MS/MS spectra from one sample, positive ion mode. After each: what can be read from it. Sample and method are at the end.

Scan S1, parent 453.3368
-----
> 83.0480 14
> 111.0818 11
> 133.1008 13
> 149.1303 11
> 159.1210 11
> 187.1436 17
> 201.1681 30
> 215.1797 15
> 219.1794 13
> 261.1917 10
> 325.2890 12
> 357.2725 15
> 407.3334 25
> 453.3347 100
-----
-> The ion is C30H45O3+. tR 5.4 min.

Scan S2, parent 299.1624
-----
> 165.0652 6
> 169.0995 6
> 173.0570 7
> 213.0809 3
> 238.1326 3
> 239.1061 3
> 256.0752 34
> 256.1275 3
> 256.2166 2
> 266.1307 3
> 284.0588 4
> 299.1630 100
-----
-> Tentative composition C19H23O3+. This scan alone may not settle the call. tR 5.6 min.

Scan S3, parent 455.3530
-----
> 109.1006 15 (C8H13+)
> 145.1095 19
> 177.1587 19
> 179.1488 16
> 187.1468 61 (C14H19+)
> 189.1674 22
> 201.1663 58
> 203.1790 16 (C15H23+)
> 217.1974 22
> 221.1497 26
> 221.1898 17 (C15H25O+)
> 393.3503 16 (C29H45+ (loss of CH2O3))
> 409.3484 78 (C29H45O+ (loss of CH2O2))
> 437.3418 100 (C30H45O2+ (loss of H2O))
-----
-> Likely formula C30H46O3 ([M+H]+, ion C30H47O3+). Class: Prenol lipids. Estimated probability 0.70. tR 5.7 min.
Candidates, with the chance of each: 5% CC1(C)CCC23CCC4(C)C(CCC5C6(C)CCC(=O)C(C)(C)C6CCC54C)C2C1OC3=O as [M+H]+; 4% Abruslactone A, CC12CC(OC1=O)C1(C)CCC3(C)C(=CCC4C5(C)CCC(O)C(C)(C)C5CCC43C)C1C2 as [M+H]+; 3% Hederagenin, CC1(C)CCC2(C(=O)O)CCC3(C)C(=CCC4C5(C)CCC(O)C(C)(CO)C5CCC43C)C2C1 as [M+H-H2O]+; 88% none of these

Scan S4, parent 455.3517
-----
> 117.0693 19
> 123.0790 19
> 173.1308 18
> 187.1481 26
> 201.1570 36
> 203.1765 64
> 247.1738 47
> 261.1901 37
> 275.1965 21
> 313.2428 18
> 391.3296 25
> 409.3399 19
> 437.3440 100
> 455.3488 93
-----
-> Likely formula C30H46O3 ([M+H]+, ion C30H47O3+). Much of the strong signal is not assigned to this ion. tR 5.7 min.

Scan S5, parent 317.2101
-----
> 97.0639 3 (C6H9O+)
> 109.1005 3 (C8H13+)
> 123.1166 28 (C9H15+ (loss of C11H14O3))
> 163.0718 3
> 175.0717 2
> 179.0695 38 (C10H11O3+ (loss of C10H18))
> 193.1167 2
> 201.1240 2
> 205.1160 2
> 207.0999 7
> 229.1235 4 (C15H17O2+ (loss of C5H12O))
> 239.1466 3
> 299.1984 4 (C20H27O2+ (loss of H2O))
> 317.2105 100 (C20H29O3+ precursor)
-----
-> Likely formula C20H28O3 ([M+H]+, ion C20H29O3+). Estimated probability 0.74. tR 5.7 min.

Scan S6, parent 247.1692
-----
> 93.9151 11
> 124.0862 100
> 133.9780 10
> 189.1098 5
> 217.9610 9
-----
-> The ion is C16H23O2+. This scan alone may not settle the call. Much of the strong signal is not assigned to this ion. tR 5.7 min.

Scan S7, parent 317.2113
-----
> 123.1161 12 (C9H15+ (loss of C11H14O3))
> 165.0885 2
> 179.0708 19 (C10H11O3+ (loss of C10H18))
> 187.0768 2
> 191.1107 4
> 205.1206 2
> 215.1108 4
> 221.1177 3 (C13H17O3+ (loss of C7H12))
> 257.1582 3
> 275.1631 5 (C17H23O3+ (loss of C3H6))
> 281.1978 3
> 287.2047 2
> 299.2017 5 (C20H27O2+ (loss of H2O))
> 317.2103 100 (C20H29O3+ precursor)
-----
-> Likely formula C20H28O3 ([M+H]+, ion C20H29O3+). Estimated probability 0.80. tR 5.8 min.
Candidates for C20H28O3 [M+H]+, with the chance of each: 19% CC(C)c1cc2c(cc1O)C1(C)CCCC(C)(C)C1CC(=O)O2; 4% COc1cc2c(cc1OC(C)=O)CCC1C(C)(C)CCCC21C; 4% COc1ccc2c(c1OC(C)=O)CCC1C(C)(C)CCCC21C; 73% none of these

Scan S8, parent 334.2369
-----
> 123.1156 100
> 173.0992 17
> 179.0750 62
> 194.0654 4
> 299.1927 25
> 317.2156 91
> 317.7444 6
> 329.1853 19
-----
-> The ion is C20H32NO3+. Much of the strong signal is not assigned to this ion. tR 5.8 min.

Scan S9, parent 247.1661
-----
> 124.0880 100 (C6H10N3+ (loss of C6H9N3))
> 176.0437 11
> 189.1153 9
> 201.1633 14
> 206.1537 7
> 219.1689 7
-----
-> Tentative composition C12H19N6+. This scan alone may not settle the call. Estimated probability 0.72. tR 5.9 min.

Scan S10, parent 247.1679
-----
> 124.0069 13
> 124.0871 100 (C6H10N3+ (loss of C6H9N3))
> 165.1193 11
> 201.1663 10
> 220.8911 3
-----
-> Tentative composition C12H19N6+. This scan alone may not settle the call. Estimated probability 0.67. tR 5.9 min.

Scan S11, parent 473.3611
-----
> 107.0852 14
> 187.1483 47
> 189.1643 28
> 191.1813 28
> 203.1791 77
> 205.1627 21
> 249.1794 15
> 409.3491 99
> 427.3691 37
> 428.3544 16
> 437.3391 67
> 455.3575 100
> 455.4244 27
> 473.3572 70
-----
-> Losses from the precursor: 2 H2O to 437.3391. Fragments with one fitting formula: 107.0852 C8H11+. No formula scored well. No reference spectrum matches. tR 6.0 min.

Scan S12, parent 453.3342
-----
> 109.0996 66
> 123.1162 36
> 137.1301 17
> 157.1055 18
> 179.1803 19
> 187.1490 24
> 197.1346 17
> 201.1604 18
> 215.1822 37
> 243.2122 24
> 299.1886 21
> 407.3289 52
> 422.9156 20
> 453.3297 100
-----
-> Losses from the precursor: CH2O2 to 407.3289. No formula scored well. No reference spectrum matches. tR 6.1 min.

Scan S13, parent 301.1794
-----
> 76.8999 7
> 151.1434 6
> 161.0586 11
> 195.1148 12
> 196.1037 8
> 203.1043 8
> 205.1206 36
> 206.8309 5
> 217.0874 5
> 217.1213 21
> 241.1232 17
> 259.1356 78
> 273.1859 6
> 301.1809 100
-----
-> Tentative composition C19H25O3+. This scan alone may not settle the call. tR 6.1 min.

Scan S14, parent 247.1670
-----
> 124.0858 100 (C6H10N3+ (loss of C6H9N3))
> 148.0858 21 (C8H10N3+ (loss of C4H9N3))
> 189.1128 17 (C10H13N4+ (loss of C2H6N2))
> 201.0622 12
> 225.0919 9
-----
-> Tentative composition C12H19N6+. This scan alone may not settle the call. Estimated probability 0.73. tR 6.2 min.

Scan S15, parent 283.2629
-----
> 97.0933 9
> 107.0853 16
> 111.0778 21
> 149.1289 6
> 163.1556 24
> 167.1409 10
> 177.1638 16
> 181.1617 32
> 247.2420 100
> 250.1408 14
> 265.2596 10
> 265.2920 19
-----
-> Likely formula C18H34O2 ([M+H]+, ion C18H35O2+). Much of the strong signal is not assigned to this ion. tR 6.3 min.

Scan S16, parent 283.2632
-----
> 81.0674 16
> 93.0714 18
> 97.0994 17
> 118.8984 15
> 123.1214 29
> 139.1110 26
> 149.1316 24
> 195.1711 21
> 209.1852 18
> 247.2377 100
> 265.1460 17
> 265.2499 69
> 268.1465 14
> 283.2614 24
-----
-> Likely formula C18H34O2 ([M+H]+, ion C18H35O2+). Much of the strong signal is not assigned to this ion. tR 6.4 min.

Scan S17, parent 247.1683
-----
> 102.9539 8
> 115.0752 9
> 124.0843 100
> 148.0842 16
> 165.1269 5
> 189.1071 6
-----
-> Tentative composition C12H19N6+. This scan alone may not settle the call. Much of the strong signal is not assigned to this ion. tR 6.5 min.

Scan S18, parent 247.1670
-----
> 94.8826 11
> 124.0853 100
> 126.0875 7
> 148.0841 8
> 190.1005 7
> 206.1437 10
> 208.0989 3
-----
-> Tentative composition C12H19N6+. This scan alone may not settle the call. Much of the strong signal is not assigned to this ion. tR 6.6 min.

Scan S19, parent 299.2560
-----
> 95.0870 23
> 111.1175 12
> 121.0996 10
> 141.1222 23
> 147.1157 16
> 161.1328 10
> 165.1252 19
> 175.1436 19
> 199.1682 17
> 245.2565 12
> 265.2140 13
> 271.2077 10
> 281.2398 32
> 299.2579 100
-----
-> The ion is C18H35O3+. This scan alone may not settle the call. tR 6.6 min.

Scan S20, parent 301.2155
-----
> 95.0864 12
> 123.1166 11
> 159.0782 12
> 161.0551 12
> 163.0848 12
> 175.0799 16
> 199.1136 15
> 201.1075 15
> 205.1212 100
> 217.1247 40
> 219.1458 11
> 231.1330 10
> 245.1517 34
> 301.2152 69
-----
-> Tentative composition C20H29O2+. tR 6.7 min.

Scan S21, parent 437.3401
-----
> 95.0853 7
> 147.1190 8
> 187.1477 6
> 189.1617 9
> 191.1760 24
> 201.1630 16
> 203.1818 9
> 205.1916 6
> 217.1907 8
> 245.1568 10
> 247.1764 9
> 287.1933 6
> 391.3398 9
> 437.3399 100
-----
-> The ion is C30H45O2+. tR 6.8 min.

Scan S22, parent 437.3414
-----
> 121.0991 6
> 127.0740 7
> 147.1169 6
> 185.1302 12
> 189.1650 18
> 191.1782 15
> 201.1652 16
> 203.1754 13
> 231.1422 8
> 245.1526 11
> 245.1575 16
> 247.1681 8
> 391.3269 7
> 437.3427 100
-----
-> The ion is C30H45O2+. tR 6.8 min.

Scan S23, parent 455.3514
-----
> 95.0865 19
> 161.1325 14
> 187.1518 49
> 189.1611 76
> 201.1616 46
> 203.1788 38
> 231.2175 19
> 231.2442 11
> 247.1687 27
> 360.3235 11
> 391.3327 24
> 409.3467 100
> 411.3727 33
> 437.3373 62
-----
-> Losses from the precursor: CH2O2 to 409.3467. Fragments with one fitting formula: 161.1325 C12H17+, 95.0865 C7H11+. No formula scored well. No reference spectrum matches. tR 6.8 min.

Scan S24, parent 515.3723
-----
> 107.0831 9
> 125.0983 10
> 147.1253 11
> 202.1626 9
> 215.1873 13
> 229.1990 11
> 251.1759 7
> 281.2249 9 (C21H29+)
> 293.1946 8
> 315.2649 9
> 321.2620 9 (C17H37O5+ (loss of C15H14))
> 409.3304 13 (C25H45O4+ (loss of C7H6O))
> 454.0530 14
> 455.3514 100 (C30H47O3+ (loss of C2H4O2))
-----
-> Tentative composition C32H51O5+. Estimated probability 0.55. tR 6.9 min.

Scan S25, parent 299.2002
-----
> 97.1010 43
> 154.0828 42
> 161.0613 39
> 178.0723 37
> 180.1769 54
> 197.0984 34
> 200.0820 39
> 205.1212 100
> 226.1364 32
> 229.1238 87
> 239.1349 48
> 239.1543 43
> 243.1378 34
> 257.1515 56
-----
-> Losses from the precursor: C4H8 to 243.1378. Fragments with one fitting formula: 97.1010 C7H13+. No formula scored well. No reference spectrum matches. tR 6.9 min.

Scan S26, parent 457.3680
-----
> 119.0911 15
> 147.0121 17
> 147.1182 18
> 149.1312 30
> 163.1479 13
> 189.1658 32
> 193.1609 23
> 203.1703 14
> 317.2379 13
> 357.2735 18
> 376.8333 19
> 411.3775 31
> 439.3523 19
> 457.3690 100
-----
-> Likely formula C30H48O3 ([M+H]+, ion C30H49O3+). Much of the strong signal is not assigned to this ion. tR 7.0 min.

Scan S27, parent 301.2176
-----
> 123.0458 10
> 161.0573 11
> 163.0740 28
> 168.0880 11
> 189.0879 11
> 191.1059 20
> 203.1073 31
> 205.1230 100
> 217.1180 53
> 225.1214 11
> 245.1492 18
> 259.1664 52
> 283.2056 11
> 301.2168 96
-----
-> The ion is C20H29O2+. This scan alone may not settle the call. tR 7.0 min.

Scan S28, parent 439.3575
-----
> 95.0864 14 (C7H11+)
> 109.1025 10
> 123.1155 10
> 137.1309 29
> 179.1781 18 (C13H23+)
> 191.1749 6
> 199.1461 6
> 205.1964 5 (C15H25+)
> 213.1629 7 (C16H21+)
> 243.2111 5 (C18H27+ (loss of C12H20O2))
> 259.1688 10 (C17H23O2+ (loss of C13H24))
> 315.2359 6
> 393.3512 26 (C29H45+ (loss of CH2O2))
> 439.3571 100 (C30H47O2+ precursor)
-----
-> The ion is C30H47O2+. Estimated probability 1.00. tR 7.0 min.

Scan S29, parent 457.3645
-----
> 107.0842 14
> 135.1169 8 (C10H15+)
> 147.1108 9
> 159.9816 8
> 161.1264 8
> 163.1476 19 (C12H19+)
> 189.1573 20
> 191.1755 8
> 203.1767 30
> 231.2057 22
> 297.2545 17
> 393.3575 11
> 411.3606 100 (C29H47O+ (loss of CH2O2))
> 439.3560 9 (C30H47O2+ (loss of H2O))
-----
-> The ion is C30H49O3+. This scan alone may not settle the call. Estimated probability 0.98. tR 7.1 min.
Candidates for C30H48O3 [M+H]+, with the chance of each: 13% Betulinic Acid, C=C(C)C1CCC2(C(=O)O)CCC3(C)C(CCC4C5(C)CCC(O)C(C)(C)C5CCC43C)C12; 3% Ursolic acid, CC1CCC2(C(=O)O)CCC3(C)C(=CCC4C5(C)CCC(O)C(C)(C)C5CCC43C)C2C1C; 84% none of these

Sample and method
Organism or sample type: Rosmarinus officinalis
MS platform: Maxis II qTOF
Setting: plant zone 7
Material: stem
Method: Maxis II qTOF
Dataset: Rosmarinus officinalis - Rosemary plant - 3D molecular cartography
Tags: Rosmary, 3d molecular cartography
Repository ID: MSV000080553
